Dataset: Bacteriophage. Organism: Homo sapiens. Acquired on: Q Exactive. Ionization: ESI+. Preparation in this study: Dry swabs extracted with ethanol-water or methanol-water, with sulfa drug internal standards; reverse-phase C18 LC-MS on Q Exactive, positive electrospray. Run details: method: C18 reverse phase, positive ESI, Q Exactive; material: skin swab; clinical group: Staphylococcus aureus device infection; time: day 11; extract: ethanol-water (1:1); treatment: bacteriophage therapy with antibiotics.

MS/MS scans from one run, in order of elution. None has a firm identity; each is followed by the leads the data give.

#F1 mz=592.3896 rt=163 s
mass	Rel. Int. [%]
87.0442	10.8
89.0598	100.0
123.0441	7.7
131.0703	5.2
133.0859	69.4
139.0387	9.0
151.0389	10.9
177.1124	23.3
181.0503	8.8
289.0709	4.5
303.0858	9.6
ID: Likely formula C26H54O13 ([M+NH4]+, ion C26H58NO13+). Class: Organooxygen compounds.
Fragment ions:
  87.0442 = C4H7O2+
  89.0598 = C4H9O2+
  123.0441 = C7H7O2+
  131.0703 = C6H11O3+
  133.0859 = C6H13O3+
  139.0387 = C7H7O3+
  151.0389 = C8H7O3+
  177.1124 = C8H17O4+
  181.0503 = C9H9O4+
Structure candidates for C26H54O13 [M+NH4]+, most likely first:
  CCOCCOCCOCCOCCOCCOCCOCCOCCOCCOCCOCCOCCO 30%
  OCCOCCOCCOCCOCCOCCCCOCCOCCOCCOCCOCCOCCO 5%
  other 65%

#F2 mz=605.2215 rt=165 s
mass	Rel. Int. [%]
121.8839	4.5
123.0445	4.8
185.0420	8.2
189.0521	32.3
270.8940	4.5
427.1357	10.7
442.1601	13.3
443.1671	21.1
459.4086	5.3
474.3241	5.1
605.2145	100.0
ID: Low-mass fragments fit 123.0445 C7H7O2+. Candidate ion formulas, none certain: C28H38NaO13+ (score 0.30, explains 72%).

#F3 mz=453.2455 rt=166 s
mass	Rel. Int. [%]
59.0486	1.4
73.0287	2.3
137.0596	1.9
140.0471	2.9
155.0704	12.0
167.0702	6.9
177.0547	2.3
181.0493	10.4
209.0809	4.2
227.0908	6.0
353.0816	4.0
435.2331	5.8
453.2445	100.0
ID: Low-mass fragments fit 155.0704 C8H11O3+, 73.0287 C3H5O2+, 59.0486 C3H7O+.

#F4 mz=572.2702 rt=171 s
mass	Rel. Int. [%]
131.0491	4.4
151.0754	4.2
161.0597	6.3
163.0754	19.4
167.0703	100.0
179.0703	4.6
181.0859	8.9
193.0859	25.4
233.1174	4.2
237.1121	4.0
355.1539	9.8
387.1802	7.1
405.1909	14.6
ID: [M+NH4]+ of C27H38O12; a weak lead is Ssioriside, COc1cc(CC(CO)C(COC2OCC(O)C(O)C2O)Cc2cc(OC)c(O)c(OC)c2)cc(OC)c1O or something close to it. Class: Lignan glycosides.
Fragment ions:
  131.0491 = C9H7O+
  151.0754 = C9H11O2+
  161.0597 = C10H9O2+
  163.0754 = C10H11O2+
  167.0703 = C9H11O3+
  179.0703 = C10H11O3+
  181.0859 = C10H13O3+
  193.0859 = C11H13O3+
  233.1174 = C14H17O3+
  237.1121 = C13H17O4+
  405.1909 = C22H29O7+
Structure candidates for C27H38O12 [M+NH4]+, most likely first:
  Ssioriside, COc1cc(CC(CO)C(COC2OCC(O)C(O)C2O)Cc2cc(OC)c(O)c(OC)c2)cc(OC)c1O 69%
  other 31%

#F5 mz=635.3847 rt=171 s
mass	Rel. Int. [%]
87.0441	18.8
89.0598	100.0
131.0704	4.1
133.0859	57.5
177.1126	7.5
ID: [M+H]+ of C28H58O15, probably HO-PEG14-OH, OCCOCCOCCOCCOCCOCCOCCOCCOCCOCCOCCOCCOCCOCCO. Class: Organooxygen compounds.
Fragment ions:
  87.0441 = C4H7O2+
  89.0598 = C4H9O2+ (piece *CCOCCO)
  131.0704 = C6H11O3+
  133.0859 = C6H13O3+ (piece *CCOCCOCCO)
  177.1126 = C8H17O4+ (piece *CCOCCOCCOCCO)
Structure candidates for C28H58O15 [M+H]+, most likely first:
  HO-PEG14-OH, OCCOCCOCCOCCOCCOCCOCCOCCOCCOCCOCCOCCOCCOCCO 83%
  other 17%

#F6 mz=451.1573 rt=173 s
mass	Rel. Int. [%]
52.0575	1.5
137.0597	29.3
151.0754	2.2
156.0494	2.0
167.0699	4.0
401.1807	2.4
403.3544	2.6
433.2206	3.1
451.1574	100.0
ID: Ion formula probably C20H28NaO10+. A better scan would help confirm this.
Fragment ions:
  137.0597 = C8H9O2+
  151.0754 = C9H11O2+
  167.0699 = C9H11O3+
  451.1574 = C20H28NaO10+ precursor

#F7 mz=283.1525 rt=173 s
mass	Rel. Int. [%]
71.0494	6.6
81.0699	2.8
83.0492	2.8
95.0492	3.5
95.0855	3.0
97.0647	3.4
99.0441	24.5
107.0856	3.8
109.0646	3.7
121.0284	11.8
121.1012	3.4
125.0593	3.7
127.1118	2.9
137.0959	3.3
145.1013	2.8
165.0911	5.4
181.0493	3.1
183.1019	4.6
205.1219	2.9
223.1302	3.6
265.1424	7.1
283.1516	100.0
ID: Neutral losses: H2O to 265.1424. Low-mass fragments fit 165.0911 C10H13O2+, 145.1013 C11H13+, 137.0959 C9H13O+, 127.1118 C8H15O+, 121.1012 C9H13+, 109.0646 C7H9O+, 107.0856 C8H11+, 99.0441 C5H7O2+, 97.0647 C6H9O+, 95.0855 C7H11+, 95.0492 C6H7O+, 83.0492 C5H7O+, 81.0699 C6H9+, 71.0494 C4H7O+.

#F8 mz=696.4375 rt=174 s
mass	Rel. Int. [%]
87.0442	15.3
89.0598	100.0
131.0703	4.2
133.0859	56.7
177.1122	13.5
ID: [M+NH4]+ of C30H62O16, probably HO-PEG15-OH, OCCOCCOCCOCCOCCOCCOCCOCCOCCOCCOCCOCCOCCOCCOCCO. Class: Organooxygen compounds.
Fragment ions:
  87.0442 = C4H7O2+
  89.0598 = C4H9O2+ (piece *CCOCCO)
  131.0703 = C6H11O3+
  133.0859 = C6H13O3+ (piece *CCOCCOCCO)
  177.1122 = C8H17O4+ (piece *CCOCCOCCOCCO)
Structure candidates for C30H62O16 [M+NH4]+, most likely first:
  HO-PEG15-OH, OCCOCCOCCOCCOCCOCCOCCOCCOCCOCCOCCOCCOCCOCCOCCO 89%
  other 11%

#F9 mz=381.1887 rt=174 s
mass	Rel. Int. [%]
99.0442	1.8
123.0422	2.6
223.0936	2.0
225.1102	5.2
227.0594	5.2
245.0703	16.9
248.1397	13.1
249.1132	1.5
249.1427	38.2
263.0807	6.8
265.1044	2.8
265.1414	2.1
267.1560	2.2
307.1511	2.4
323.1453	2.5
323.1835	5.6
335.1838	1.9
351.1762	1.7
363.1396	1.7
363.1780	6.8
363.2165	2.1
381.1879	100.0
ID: Ion formula probably C18H30NaO7+. A better scan would help confirm this.

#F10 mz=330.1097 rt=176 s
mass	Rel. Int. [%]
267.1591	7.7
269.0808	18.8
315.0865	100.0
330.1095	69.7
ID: Reads as metal adduct ion.

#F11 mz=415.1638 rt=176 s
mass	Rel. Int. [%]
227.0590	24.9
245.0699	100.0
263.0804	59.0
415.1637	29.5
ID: Not annotated.

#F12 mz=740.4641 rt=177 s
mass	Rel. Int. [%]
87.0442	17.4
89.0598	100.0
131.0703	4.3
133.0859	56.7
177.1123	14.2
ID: [M+NH4]+ of C32H66O17, probably HO-PEG16-OH, OCCOCCOCCOCCOCCOCCOCCOCCOCCOCCOCCOCCOCCOCCOCCOCCO. Class: Organooxygen compounds.
Fragment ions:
  87.0442 = C4H7O2+
  89.0598 = C4H9O2+ (piece *CCOCCO)
  131.0703 = C6H11O3+
  133.0859 = C6H13O3+ (piece *CCOCCOCCO)
  177.1123 = C8H17O4+ (piece *CCOCCOCCOCCO)
Structure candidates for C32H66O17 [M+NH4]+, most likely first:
  HO-PEG16-OH, OCCOCCOCCOCCOCCOCCOCCOCCOCCOCCOCCOCCOCCOCCOCCOCCO 84%
  other 16%

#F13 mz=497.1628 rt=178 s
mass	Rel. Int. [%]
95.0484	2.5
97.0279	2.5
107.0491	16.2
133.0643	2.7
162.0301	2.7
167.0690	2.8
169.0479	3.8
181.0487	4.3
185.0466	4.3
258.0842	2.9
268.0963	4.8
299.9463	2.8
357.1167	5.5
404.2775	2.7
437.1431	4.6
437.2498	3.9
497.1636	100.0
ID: Ion formula probably C21H30NaO12+.
Fragment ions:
  95.0484 = C6H7O+
  97.0279 = C5H5O2+
  107.0491 = C7H7O+
  133.0643 = C9H9O+
  169.0479 = C6H10NaO4+
  181.0487 = C9H9O4+
  357.1167 = C14H22NaO9+
  437.1431 = C19H26NaO10+ loss of C2H4O2
  497.1636 = C21H30NaO12+ precursor
Structure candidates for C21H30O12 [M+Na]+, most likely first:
  CC(C)CC(O)(C(=O)OCc1ccc(OC2OC(CO)C(O)C(O)C2O)cc1)C(O)C(=O)O 10%
  CCC(C)C(O)(C(=O)OCc1ccc(OC2OC(CO)C(O)C(O)C2O)cc1)C(O)C(=O)O 6%
  CC(C)CC(O)(C(=O)O)C(O)C(=O)OCc1ccc(OC2OC(CO)C(O)C(O)C2O)cc1 5%
  CCC(C)C(O)(C(=O)O)C(O)C(=O)OCc1ccc(OC2OC(CO)C(O)C(O)C2O)cc1 3%
  other 76%

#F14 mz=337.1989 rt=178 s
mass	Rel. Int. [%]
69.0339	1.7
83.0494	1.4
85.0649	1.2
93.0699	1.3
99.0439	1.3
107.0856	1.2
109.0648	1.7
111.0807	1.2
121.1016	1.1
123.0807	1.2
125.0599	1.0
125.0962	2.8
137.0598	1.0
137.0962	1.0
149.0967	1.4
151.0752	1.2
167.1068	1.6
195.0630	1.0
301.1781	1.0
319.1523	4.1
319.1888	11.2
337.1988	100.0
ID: Ion formula probably C17H30NaO5+. A better scan would help confirm this.
Fragment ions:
  69.0339 = C4H5O+
  83.0494 = C5H7O+
  85.0649 = C5H9O+
  93.0699 = C7H9+
  99.0439 = C5H7O2+
  107.0856 = C8H11+
  109.0648 = C7H9O+
  111.0807 = C7H11O+
  121.1016 = C9H13+
  123.0807 = C8H11O+
  125.0599 = C7H9O2+
  125.0962 = C8H13O+
  137.0598 = C8H9O2+
  137.0962 = C9H13O+
  149.0967 = C10H13O+
  151.0752 = C9H11O2+
  167.1068 = C10H15O2+
  195.0630 = C8H12NaO4+
  319.1888 = C17H28NaO4+ loss of H2O
  337.1988 = C17H30NaO5+ precursor

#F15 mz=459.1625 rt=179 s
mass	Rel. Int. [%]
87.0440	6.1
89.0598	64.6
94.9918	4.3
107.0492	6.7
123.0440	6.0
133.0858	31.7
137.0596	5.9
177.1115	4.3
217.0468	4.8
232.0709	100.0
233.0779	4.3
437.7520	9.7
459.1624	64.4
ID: [M+Na]+ of C22H28O9; best candidate, uncertain: COc1cc(C(O)C(CO)Oc2c(OC)cc(C=CCO)cc2OC)cc(OC)c1O.
Fragment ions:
  87.0440 = C4H7O2+
  89.0598 = C4H9O2+
  107.0492 = C7H7O+
  123.0440 = C7H7O2+
  133.0858 = C6H13O3+
  137.0596 = C8H9O2+
  177.1115 = C8H17O4+
  217.0468 = C10H10NaO4+
  232.0709 = C11H13NaO4+•
  233.0779 = C11H14NaO4+
  459.1624 = C22H28NaO9+ precursor
Structure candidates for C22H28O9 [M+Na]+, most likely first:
  COc1cc(C(O)C(CO)Oc2c(OC)cc(C=CCO)cc2OC)cc(OC)c1O 52%
  other 48%

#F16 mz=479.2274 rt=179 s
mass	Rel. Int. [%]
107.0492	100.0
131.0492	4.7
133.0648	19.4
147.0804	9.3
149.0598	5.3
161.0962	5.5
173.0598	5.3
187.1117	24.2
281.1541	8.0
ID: [M+H]+ of C25H34O9; a weak lead is OCC1OC(OC(CCc2ccc(O)cc2)CC(O)CCc2ccc(O)cc2)C(O)C(O)C1O or something close to it.
Fragment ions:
  107.0492 = C7H7O+
  131.0492 = C9H7O+
  133.0648 = C9H9O+
  147.0804 = C10H11O+
  149.0598 = C9H9O2+
  161.0962 = C11H13O+
  173.0598 = C11H9O2+
  187.1117 = C13H15O+
  281.1541 = C19H21O2+
Structure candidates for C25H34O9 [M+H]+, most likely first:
  OCC1OC(OC(CCc2ccc(O)cc2)CC(O)CCc2ccc(O)cc2)C(O)C(O)C1O 60%
  OCC1OC(OC(CCCCc2ccc(O)c(O)c2)CCc2ccc(O)cc2)C(O)C(O)C1O 5%
  other 35%

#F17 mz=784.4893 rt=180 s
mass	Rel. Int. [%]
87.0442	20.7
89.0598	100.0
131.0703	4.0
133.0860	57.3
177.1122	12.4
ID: [M+NH4]+ of C34H70O18, probably HO-PEG17-OH, OCCOCCOCCOCCOCCOCCOCCOCCOCCOCCOCCOCCOCCOCCOCCOCCOCCO. Class: Organooxygen compounds.
Fragment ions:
  87.0442 = C4H7O2+
  89.0598 = C4H9O2+ (piece *CCOCCO)
  131.0703 = C6H11O3+
  133.0860 = C6H13O3+ (piece *CCOCCOCCO)
  177.1122 = C8H17O4+ (piece *CCOCCOCCOCCO)
Structure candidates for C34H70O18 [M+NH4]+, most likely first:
  HO-PEG17-OH, OCCOCCOCCOCCOCCOCCOCCOCCOCCOCCOCCOCCOCCOCCOCCOCCOCCO 87%
  other 13%

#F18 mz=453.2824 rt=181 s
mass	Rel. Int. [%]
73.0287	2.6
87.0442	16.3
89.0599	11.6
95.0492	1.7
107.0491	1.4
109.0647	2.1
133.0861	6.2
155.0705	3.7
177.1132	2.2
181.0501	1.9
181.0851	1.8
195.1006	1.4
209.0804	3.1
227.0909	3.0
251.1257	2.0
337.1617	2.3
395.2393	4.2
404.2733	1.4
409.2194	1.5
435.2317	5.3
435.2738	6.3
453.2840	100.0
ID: Ion formula probably C23H42NaO7+. The call may need more than this one scan.
Fragment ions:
  73.0287 = C3H5O2+
  87.0442 = C4H7O2+
  89.0599 = C4H9O2+
  95.0492 = C6H7O+
  107.0491 = C7H7O+
  109.0647 = C7H9O+
  133.0861 = C6H13O3+
  155.0705 = C8H11O3+
  181.0501 = C9H9O4+
  181.0851 = C10H13O3+
  209.0804 = C11H13O4+
  227.0909 = C11H15O5+
  251.1257 = C12H20NaO4+
  337.1617 = C16H26NaO6+
  395.2393 = C20H36NaO6+ loss of C3H6O
  409.2194 = C20H34NaO7+ loss of C3H8
  453.2840 = C23H42NaO7+ precursor

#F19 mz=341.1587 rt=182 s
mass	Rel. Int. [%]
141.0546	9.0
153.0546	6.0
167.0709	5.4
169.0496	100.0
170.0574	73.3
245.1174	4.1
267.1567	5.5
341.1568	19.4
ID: Ion formula probably C17H25O7+. Another ion of the same compound would help confirm this.
Fragment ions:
  141.0546 = C7H9O3+
  153.0546 = C8H9O3+
  167.0709 = C9H11O3+
  169.0496 = C8H9O4+
  170.0574 = C8H10O4+•
  245.1174 = C15H17O3+ loss of C2H8O4
  341.1568 = C17H25O7+ precursor

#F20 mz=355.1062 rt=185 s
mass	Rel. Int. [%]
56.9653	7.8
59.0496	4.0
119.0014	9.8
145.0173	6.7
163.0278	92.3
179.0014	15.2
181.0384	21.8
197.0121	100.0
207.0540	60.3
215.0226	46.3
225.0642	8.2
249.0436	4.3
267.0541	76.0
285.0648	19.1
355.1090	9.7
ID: Reads as metal adduct ion.

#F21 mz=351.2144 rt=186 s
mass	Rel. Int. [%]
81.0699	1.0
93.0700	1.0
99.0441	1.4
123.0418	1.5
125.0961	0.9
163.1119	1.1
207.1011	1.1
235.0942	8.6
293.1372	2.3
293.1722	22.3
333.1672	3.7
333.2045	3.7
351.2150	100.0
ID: Ion formula probably C18H32NaO5+.
Fragment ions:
  81.0699 = C6H9+
  93.0700 = C7H9+
  99.0441 = C5H7O2+
  123.0418 = C5H8NaO2+
  125.0961 = C8H13O+
  163.1119 = C11H15O+
  235.0942 = C11H16NaO4+
  293.1722 = C15H26NaO4+ loss of C3H6O
  333.2045 = C18H30NaO4+ loss of H2O
  351.2150 = C18H32NaO5+ precursor

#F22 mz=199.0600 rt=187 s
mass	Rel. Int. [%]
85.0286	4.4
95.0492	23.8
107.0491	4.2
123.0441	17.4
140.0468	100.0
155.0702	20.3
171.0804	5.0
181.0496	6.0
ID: [M+H]+ of C9H10O5, probably Syringic acid, COc1cc(C(=O)O)cc(OC)c1O. Class: Benzene and substituted derivatives.
Fragment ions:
  85.0286 = C4H5O2+
  95.0492 = C6H7O+
  107.0491 = C7H7O+ loss of C2H4O4
  123.0441 = C7H7O2+ loss of C2H4O3
  140.0468 = C7H8O3+•
  155.0702 = C8H11O3+ loss of CO2
  181.0496 = C9H9O4+ loss of H2O
Structure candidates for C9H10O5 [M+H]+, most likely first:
  Syringic acid, COc1cc(C(=O)O)cc(OC)c1O 80%
  other 20%
